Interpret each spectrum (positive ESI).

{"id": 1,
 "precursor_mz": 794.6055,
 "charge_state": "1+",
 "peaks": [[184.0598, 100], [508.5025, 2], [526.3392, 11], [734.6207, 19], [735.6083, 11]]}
Main product ions: 735.6083 C45H84O5P+, 184.0598 C8H10NO4+. Best ion formula, uncertain: C46H85NO7P+. Likely class: Glycerophospholipids. Confidence 0.82. Retention time: 1294 s.

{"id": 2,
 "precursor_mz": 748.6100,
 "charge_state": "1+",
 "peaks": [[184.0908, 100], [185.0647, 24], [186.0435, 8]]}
Best ion formula, uncertain: C42H85NO7P+. The selected precursor is its M+2 isotope peak. Retention time: 1298 s.

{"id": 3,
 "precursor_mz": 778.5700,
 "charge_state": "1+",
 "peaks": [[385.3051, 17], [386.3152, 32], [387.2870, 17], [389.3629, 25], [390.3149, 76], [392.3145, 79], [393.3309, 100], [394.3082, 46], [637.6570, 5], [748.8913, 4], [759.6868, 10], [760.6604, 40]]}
Best ion formula, uncertain: C45H81NO7P+. This scan alone may not settle the call. Confidence 0.74. Retention time: 1298 s.

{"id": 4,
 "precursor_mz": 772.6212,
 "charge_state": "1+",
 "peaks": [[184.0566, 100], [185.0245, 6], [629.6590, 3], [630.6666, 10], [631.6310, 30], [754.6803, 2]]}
Best ion formula, uncertain: C44H87NO7P+. This scan alone may not settle the call. Retention time: 1306 s.

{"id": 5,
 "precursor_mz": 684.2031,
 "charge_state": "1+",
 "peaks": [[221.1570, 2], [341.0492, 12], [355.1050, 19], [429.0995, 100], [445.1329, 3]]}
Likely siloxane background ion. This scan alone may not settle the call. Confidence 0.93. Retention time: 1308 s.

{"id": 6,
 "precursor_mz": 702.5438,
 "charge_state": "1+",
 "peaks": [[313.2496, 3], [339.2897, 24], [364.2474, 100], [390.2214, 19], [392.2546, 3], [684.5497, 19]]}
C39H77NO7P+; most likely C39H76NO7P as [M+H]+. No structure assigned. Likely class: Glycerophospholipids. This scan alone may not settle the call. Confidence 0.86. Retention time: 1310 s.

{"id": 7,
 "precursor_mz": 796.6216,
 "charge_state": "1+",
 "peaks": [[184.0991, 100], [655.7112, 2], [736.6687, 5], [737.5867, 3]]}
Best ion formula, uncertain: C46H87NO7P+. Some main peaks are unassigned, so the spectrum may be mixed. Retention time: 1315 s.

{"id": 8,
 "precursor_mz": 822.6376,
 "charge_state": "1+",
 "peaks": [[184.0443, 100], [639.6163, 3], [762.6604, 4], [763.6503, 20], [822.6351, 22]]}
Best ion formula, uncertain: C48H89NO7P+. This scan alone may not settle the call. Retention time: 1319 s.

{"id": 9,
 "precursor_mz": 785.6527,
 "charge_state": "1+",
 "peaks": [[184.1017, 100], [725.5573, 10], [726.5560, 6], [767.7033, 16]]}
Probably SM 40:2;O2, C45H89N2O6P, as [M+H]+. This scan alone may not settle the call. Confidence 0.73. Retention time: 1322 s.

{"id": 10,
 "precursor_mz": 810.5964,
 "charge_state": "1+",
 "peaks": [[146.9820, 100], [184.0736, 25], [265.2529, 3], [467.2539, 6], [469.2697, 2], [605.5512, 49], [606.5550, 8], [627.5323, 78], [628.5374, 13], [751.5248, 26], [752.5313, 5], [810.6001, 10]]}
Neutral losses: C3H9N to 751.5248. Best ion formula, uncertain: C44H86NNaO8P+. This scan alone may not settle the call. Confidence 0.86. Retention time: 1325 s.

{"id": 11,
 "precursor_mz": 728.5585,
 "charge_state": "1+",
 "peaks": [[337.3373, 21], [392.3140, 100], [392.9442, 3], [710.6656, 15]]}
Best ion formula, uncertain: C41H79NO7P+. This scan alone may not settle the call. Retention time: 1329 s.

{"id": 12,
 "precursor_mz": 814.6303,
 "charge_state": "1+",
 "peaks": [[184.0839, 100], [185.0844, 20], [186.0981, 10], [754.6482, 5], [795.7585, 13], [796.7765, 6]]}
Ion formula C46H89NO8P+; adduct and structure open. This scan alone may not settle the call. Some main peaks are unassigned, so the spectrum may be mixed. Retention time: 1333 s.

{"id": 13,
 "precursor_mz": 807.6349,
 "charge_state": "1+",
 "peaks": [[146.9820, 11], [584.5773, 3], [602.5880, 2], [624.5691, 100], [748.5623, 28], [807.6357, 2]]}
Neutral losses: C3H9N to 748.5623. A weak lead: SM 40:2;O2, C45H89N2O6P, [M+Na]+. Confidence 0.51. Retention time: 1339 s.

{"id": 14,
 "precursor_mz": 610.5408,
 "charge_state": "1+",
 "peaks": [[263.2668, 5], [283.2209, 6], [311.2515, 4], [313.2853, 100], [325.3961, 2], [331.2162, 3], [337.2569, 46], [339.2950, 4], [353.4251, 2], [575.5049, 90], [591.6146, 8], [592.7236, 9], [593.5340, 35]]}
Neutral losses: H2O + NH3 to 575.5049. Best ion formula, uncertain: C37H72NO5+. Retention time: 1346 s.

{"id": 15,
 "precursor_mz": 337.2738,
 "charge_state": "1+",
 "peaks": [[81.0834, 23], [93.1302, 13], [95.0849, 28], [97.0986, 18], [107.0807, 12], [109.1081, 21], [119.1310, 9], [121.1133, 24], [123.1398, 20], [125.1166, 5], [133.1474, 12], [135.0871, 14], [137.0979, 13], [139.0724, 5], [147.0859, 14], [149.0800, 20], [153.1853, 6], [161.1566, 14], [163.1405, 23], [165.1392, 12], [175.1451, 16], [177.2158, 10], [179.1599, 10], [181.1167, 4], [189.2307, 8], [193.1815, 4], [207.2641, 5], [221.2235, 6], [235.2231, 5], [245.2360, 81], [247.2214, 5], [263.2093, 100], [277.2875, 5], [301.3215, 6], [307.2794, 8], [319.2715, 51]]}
Low-mass fragments fit 107.0807 C3H11N2O2+, 95.0849 C7H11+. Formula: undetermined. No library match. Retention time: 1349 s.

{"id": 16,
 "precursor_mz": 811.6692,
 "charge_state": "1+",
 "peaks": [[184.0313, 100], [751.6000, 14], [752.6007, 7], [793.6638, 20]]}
Probably SM 42:3;O2, C47H91N2O6P, as [M+H]+. This scan alone may not settle the call. Confidence 0.85. Retention time: 1352 s.

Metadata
Source: Homo sapiens
Acquired on: LTQ Velos ETD
Sample: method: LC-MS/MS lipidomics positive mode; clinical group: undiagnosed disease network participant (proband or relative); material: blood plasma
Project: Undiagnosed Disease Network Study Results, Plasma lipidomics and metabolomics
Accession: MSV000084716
